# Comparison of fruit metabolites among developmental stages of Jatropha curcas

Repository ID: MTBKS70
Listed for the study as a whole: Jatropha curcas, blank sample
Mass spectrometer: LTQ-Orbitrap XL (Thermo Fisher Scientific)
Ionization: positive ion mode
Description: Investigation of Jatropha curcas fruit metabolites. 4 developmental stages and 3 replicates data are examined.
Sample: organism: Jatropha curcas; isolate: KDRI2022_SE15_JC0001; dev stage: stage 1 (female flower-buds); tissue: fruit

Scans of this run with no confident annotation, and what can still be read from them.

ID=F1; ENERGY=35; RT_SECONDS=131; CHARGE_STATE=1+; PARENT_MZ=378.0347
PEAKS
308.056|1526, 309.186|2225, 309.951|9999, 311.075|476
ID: Reads as inorganic or metal-containing ion. This scan alone may not settle the call.

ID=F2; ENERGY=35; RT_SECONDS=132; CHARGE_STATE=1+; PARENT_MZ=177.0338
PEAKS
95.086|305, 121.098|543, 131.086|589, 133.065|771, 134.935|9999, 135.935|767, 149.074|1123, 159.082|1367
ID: Reads as inorganic or metal-containing ion. This scan alone may not settle the call.

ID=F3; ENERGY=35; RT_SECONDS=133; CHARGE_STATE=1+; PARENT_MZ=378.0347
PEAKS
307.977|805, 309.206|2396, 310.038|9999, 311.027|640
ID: Reads as inorganic or metal-containing ion. This scan alone may not settle the call.

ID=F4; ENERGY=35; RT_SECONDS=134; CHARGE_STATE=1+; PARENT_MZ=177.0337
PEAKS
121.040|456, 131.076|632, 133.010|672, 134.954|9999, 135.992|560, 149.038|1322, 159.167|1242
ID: Reads as inorganic or metal-containing ion. This scan alone may not settle the call.

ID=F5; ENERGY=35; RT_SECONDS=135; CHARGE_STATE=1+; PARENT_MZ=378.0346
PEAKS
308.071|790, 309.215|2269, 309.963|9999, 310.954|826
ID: Reads as inorganic or metal-containing ion.

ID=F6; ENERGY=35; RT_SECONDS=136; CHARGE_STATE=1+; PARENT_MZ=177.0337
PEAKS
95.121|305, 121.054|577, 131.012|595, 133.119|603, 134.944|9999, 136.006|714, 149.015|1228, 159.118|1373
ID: Reads as inorganic or metal-containing ion. This scan alone may not settle the call.

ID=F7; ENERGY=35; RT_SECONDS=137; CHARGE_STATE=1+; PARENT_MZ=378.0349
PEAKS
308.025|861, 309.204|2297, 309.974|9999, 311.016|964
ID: Reads as inorganic or metal-containing ion. This scan alone may not settle the call.

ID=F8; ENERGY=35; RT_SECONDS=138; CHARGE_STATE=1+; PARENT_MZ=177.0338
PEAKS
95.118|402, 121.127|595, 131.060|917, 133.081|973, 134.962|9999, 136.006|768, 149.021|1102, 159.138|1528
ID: Reads as inorganic or metal-containing ion. This scan alone may not settle the call.

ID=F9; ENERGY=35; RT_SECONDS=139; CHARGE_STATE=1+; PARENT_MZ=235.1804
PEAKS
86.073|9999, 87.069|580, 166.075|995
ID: Tentative composition C14H23N2O+.

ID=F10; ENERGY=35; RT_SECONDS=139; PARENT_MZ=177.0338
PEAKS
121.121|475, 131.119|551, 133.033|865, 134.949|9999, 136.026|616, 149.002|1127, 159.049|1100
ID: Reads as inorganic or metal-containing ion. This scan alone may not settle the call.

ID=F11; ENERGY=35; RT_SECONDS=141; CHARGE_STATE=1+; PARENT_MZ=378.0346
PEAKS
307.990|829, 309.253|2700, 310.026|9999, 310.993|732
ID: Reads as inorganic or metal-containing ion. This scan alone may not settle the call.

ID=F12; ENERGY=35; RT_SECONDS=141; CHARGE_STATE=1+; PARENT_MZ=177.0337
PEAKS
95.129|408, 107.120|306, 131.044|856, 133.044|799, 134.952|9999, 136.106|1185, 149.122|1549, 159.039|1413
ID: Reads as inorganic or metal-containing ion. This scan alone may not settle the call.

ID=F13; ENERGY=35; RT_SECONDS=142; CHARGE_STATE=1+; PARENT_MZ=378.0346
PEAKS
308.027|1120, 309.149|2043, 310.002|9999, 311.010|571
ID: Reads as inorganic or metal-containing ion. This scan alone may not settle the call.

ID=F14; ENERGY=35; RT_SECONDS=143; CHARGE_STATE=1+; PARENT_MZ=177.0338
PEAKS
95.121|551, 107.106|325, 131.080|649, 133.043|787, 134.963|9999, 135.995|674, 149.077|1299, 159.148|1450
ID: Reads as inorganic or metal-containing ion. This scan alone may not settle the call.

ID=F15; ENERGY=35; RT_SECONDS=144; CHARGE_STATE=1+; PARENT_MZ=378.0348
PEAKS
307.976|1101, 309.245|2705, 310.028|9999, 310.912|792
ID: Reads as inorganic or metal-containing ion. This scan alone may not settle the call.

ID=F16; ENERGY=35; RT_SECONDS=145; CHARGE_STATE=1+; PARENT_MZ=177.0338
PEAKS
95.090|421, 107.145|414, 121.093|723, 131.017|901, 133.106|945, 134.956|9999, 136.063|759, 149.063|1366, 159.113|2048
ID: Reads as inorganic or metal-containing ion. This scan alone may not settle the call.

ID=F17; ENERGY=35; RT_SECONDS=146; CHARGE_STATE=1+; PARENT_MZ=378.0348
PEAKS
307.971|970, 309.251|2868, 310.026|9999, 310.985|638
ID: Reads as inorganic or metal-containing ion. This scan alone may not settle the call.

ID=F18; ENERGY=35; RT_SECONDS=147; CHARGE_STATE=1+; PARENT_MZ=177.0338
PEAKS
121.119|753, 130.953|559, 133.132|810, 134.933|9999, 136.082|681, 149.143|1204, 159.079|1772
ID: Reads as inorganic or metal-containing ion. This scan alone may not settle the call.

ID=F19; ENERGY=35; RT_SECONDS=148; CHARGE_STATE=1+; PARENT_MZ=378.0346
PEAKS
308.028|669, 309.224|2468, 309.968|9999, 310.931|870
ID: Reads as inorganic or metal-containing ion. This scan alone may not settle the call.
